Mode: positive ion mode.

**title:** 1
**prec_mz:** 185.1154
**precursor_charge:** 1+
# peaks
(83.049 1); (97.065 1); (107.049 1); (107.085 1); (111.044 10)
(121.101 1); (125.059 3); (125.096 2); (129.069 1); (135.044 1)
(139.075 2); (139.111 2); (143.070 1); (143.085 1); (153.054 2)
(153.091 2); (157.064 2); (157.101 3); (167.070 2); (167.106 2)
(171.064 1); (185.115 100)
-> Precursor loses CH2O2 to 139.111. Small ions: 167.106 C10H15O2+, 153.091 C9H13O2+, 143.070 C7H11O3+, 139.111 C9H15O+, 125.096 C8H13O+, 125.059 C7H9O2+, 121.101 C9H13+, 111.044 C6H7O2+, 107.085 C8H11+, 97.065 C6H9O+, 83.049 C5H7O+. Eluted at 4.4 min.

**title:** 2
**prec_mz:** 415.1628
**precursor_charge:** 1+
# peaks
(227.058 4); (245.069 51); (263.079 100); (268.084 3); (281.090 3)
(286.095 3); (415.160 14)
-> Likely metal adduct ion. (p = 0.54). Eluted at 4.6 min.

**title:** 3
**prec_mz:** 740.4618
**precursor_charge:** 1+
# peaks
(87.044 26) (C4H7O2+); (89.059 100) (C4H9O2+); (107.070 10) (C4H11O3+); (119.022 9); (131.070 9) (C6H11O3+)
(133.086 91) (C6H13O3+); (164.198 6); (177.111 20) (C8H17O4+); (272.086 6); (295.214 6)
(324.049 6); (359.173 7); (472.173 6); (497.281 6); (501.987 6)
(529.163 7); (548.751 6); (574.524 6); (636.008 6); (659.593 6)
(706.584 6); (723.006 5)
-> [M+NH4]+ of C32H66O17, probably HO-PEG16-OH, OCCOCCOCCOCCOCCOCCOCCOCCOCCOCCOCCOCCOCCOCCOCCOCCO. (p = 0.80). Eluted at 4.6 min.
Candidates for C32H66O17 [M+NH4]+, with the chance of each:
HO-PEG16-OH, OCCOCCOCCOCCOCCOCCOCCOCCOCCOCCOCCOCCOCCOCCOCCOCCO, p=0.80
not listed, p=0.20

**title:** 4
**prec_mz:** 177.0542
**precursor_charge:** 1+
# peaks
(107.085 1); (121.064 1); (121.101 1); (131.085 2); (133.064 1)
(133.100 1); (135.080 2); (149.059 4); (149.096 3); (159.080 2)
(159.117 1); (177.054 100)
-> Composition C10H9O3+; not identified further. A better scan would help confirm this. Eluted at 4.6 min.

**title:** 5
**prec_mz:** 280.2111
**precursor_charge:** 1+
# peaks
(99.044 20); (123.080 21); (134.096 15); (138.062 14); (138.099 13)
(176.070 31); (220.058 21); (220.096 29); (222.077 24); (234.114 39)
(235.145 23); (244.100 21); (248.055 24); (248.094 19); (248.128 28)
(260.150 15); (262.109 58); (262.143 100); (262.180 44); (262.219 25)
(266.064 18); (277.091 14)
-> Ion formula probably C13H30NO5+. The call may need more than this one scan. Eluted at 4.6 min.

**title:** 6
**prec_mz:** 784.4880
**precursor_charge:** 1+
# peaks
(87.044 20) (C4H7O2+); (89.059 100) (C4H9O2+); (107.070 7) (C4H11O3+); (117.091 3); (131.070 6) (C6H11O3+)
(133.086 86) (C6H13O3+); (151.096 3); (175.097 4); (177.112 16) (C8H17O4+)
-> [M+NH4]+ of C34H70O18, probably HO-PEG17-OH, OCCOCCOCCOCCOCCOCCOCCOCCOCCOCCOCCOCCOCCOCCOCCOCCOCCO. Likely class: Organooxygen compounds. (p = 0.87). Eluted at 4.6 min.
Candidates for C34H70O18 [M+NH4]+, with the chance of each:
HO-PEG17-OH, OCCOCCOCCOCCOCCOCCOCCOCCOCCOCCOCCOCCOCCOCCOCCOCCOCCO, p=0.87
not listed, p=0.13

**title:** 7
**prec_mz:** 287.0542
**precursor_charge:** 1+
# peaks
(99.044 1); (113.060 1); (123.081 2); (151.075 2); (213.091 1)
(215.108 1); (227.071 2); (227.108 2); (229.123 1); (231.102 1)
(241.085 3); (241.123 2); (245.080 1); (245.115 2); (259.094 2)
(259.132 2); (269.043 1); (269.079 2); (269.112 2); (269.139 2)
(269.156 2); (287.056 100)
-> Precursor loses H2O to 269.043. Small ions: 113.060 C6H9O2+, 99.044 C5H7O2+. Eluted at 4.7 min.

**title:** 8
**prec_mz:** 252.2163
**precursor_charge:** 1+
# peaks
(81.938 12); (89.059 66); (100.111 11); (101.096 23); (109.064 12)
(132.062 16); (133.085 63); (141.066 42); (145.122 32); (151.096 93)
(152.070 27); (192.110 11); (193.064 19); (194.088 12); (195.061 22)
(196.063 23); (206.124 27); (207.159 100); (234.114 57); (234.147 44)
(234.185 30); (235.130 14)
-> Ion C12H30NO4+, likely [M+NH4]+ of C12H26O4; structure open. Eluted at 4.8 min.

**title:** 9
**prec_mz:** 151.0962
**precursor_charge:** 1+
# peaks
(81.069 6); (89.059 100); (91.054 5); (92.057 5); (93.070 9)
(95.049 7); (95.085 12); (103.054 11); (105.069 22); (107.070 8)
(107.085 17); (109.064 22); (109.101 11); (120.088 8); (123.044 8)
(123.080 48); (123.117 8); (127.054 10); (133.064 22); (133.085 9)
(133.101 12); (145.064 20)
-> Composition C6H15O4+; not identified further. Possibly formed in the source. Eluted at 4.8 min.

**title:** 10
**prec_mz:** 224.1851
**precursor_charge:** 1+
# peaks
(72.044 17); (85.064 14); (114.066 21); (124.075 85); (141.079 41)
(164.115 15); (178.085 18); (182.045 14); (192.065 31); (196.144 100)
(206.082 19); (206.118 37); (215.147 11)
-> Composition C10H26NO4+; not identified further. This ion alone may not settle the call. Eluted at 4.8 min.

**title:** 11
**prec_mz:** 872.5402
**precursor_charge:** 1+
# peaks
(70.966 3); (85.062 3); (87.005 3); (87.044 18) (C4H7O2+); (89.059 93) (C4H9O2+)
(107.070 5) (C4H11O3+); (107.120 2); (131.070 7) (C6H11O3+); (133.085 100) (C6H13O3+); (139.078 3)
(173.960 3); (175.096 3); (177.111 20) (C8H17O4+); (183.151 3); (252.038 3)
(297.807 3); (314.155 3); (350.284 3); (378.936 3); (409.072 3)
(519.579 3); (702.268 3)
-> [M+NH4]+ of C38H78O20, probably OCCOCCOCCOCCOCCOCCOCCOCCOCCOCCOCCOCCOCCOCCOCCOCCOCCOCCOCCO. (p = 0.72). Eluted at 4.8 min.
Candidates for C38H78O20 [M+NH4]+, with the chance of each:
OCCOCCOCCOCCOCCOCCOCCOCCOCCOCCOCCOCCOCCOCCOCCOCCOCCOCCOCCO, p=0.72
not listed, p=0.28

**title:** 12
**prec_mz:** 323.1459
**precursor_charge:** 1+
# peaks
(151.075 1) (C9H11O2+ (C6H13NaO4 lost)); (153.052 1) (C6H10NaO3+ (C9H14O3 lost)); (179.069 1); (193.083 1) (C9H14NaO3+ (C6H10O3 lost)); (207.098 1) (C10H16NaO3+ (C5H8O3 lost))
(219.098 1) (C11H16NaO3+ (C4H8O3 lost)); (245.116 1) (C15H17O3+ (H7NaO3 lost)); (249.110 1) (C14H17O4+ (CH7NaO2 lost)); (259.132 1); (261.146 2) (C14H22NaO3+ (CH2O3 lost))
(263.089 1) (C12H16NaO5+ (C3H8O lost)); (263.126 2) (C15H19O4+ (H5NaO2 lost)); (265.104 1) (C12H18NaO5+ (C3H6O lost)); (277.141 2) (C14H22NaO4+ (CH2O2 lost)); (279.120 1) (C13H20NaO5+ (C2H4O lost))
(279.156 1) (C14H24NaO4+ (CO2 lost)); (287.129 1); (291.119 3) (C14H20NaO5+ (CH4O lost)); (305.100 1); (305.135 6) (C15H22NaO5+ (H2O lost))
(305.173 2); (323.144 100) (precursor)
-> Ion formula probably C15H24NaO6+. A better scan would help confirm this. (p = 0.86). Eluted at 4.9 min.

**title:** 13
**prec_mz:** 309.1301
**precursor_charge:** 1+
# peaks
(59.049 10) (C3H7O+); (117.091 10) (C6H13O2+ (C8H9NaO4 lost)); (167.068 1); (179.068 2) (C8H12NaO3+ (C6H10O3 lost)); (181.047 2) (C7H10NaO4+ (C7H12O2 lost))
(181.085 1) (C10H13O3+ (C4H9NaO3 lost)); (191.105 1) (C12H15O2+ (C2H7NaO4 lost)); (193.083 2) (C9H14NaO3+ (C5H8O3 lost)); (195.063 4) (C8H12NaO4+ (C6H10O2 lost)); (205.121 1) (C13H17O2+ (CH5NaO4 lost))
(209.079 1) (C11H13O4+ (C3H9NaO2 lost)); (235.094 2); (247.130 2) (C13H20NaO3+ (CH2O3 lost)); (249.110 6) (C12H18NaO4+ (C2H4O2 lost)); (251.123 2)
(263.126 3); (265.140 2) (C13H22NaO4+ (CO2 lost)); (273.146 2); (277.104 4) (C13H18NaO5+ (CH4O lost)); (291.122 6)
(291.153 4); (309.129 100) (precursor)
-> Ion C14H22NaO6+, likely [M+Na]+ of C14H22O6; structure open. (p = 0.78). Eluted at 4.9 min.

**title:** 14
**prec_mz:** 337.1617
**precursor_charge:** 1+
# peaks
(179.068 1) (C8H12NaO3+ (C8H14O3 lost)); (209.079 1) (C11H13O4+ (C5H13NaO2 lost)); (221.078 1) (C10H14NaO4+ (C6H12O2 lost)); (221.115 1); (233.114 1) (C12H18NaO3+ (C4H8O3 lost))
(249.110 2) (C12H18NaO4+ (C4H8O2 lost)); (251.088 1) (C11H16NaO5+ (C5H10O lost)); (265.101 1); (273.149 1); (275.160 2) (C15H24NaO3+ (CH2O3 lost))
(277.104 4) (C13H18NaO5+ (C3H8O lost)); (277.141 2); (279.119 1) (C13H20NaO5+ (C3H6O lost)); (291.118 1) (C14H20NaO5+ (C2H6O lost)); (291.158 2)
(293.135 2) (C14H22NaO5+ (C2H4O lost)); (301.143 1); (305.098 4); (305.135 2) (C15H22NaO5+ (CH4O lost)); (319.115 2)
(319.149 9) (C16H24NaO5+ (H2O lost)); (337.161 100) (precursor)
-> Ion C16H26NaO6+, likely [M+Na]+ of C16H26O6; structure open. A better scan would help confirm this. (p = 0.86). Eluted at 5.0 min.

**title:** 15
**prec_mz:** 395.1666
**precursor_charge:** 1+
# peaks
(195.063 3) (C8H12NaO4+); (209.078 4) (C9H14NaO4+ (C9H14O4 lost)); (211.058 2); (223.093 4) (C10H16NaO4+ (C8H12O4 lost)); (225.073 4) (C9H14NaO5+ (C9H14O3 lost))
(235.095 2) (C13H15O4+ (C5H13NaO4 lost)); (239.088 5) (C10H16NaO5+ (C8H12O3 lost)); (249.109 3) (C12H18NaO4+ (C6H10O4 lost)); (265.104 3) (C12H18NaO5+ (C6H10O3 lost)); (279.119 3) (C13H20NaO5+ (C5H8O3 lost))
(291.121 4) (C16H19O5+ (C2H9NaO3 lost)); (305.171 4) (C16H26NaO4+ (C2H2O4 lost)); (333.167 3) (C17H26NaO5+ (CH2O3 lost)); (335.110 3) (C15H20NaO7+ (C3H8O lost)); (335.147 5) (C16H24NaO6+ (C2H4O2 lost))
(349.160 4); (351.141 4) (C16H24NaO7+ (C2H4O lost)); (351.178 4) (C17H28NaO6+ (CO2 lost)); (363.141 5) (C17H24NaO7+ (CH4O lost)); (377.156 8) (C18H26NaO7+ (H2O lost))
(377.194 4); (395.166 100) (precursor)
-> Ion formula probably C18H28NaO8+. (p = 0.77). Eluted at 5.0 min.

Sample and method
Source given for the study: environmental samples
Mass spectrometer: LTQ Orbitrap Elite
Preparation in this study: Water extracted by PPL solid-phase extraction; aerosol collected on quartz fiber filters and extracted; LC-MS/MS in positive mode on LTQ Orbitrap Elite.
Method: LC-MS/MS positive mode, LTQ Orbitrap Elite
Latitude and longitude as deposited: 32.63 N, 117.14 W
Material: aerosol
Setting: coastal air
Title: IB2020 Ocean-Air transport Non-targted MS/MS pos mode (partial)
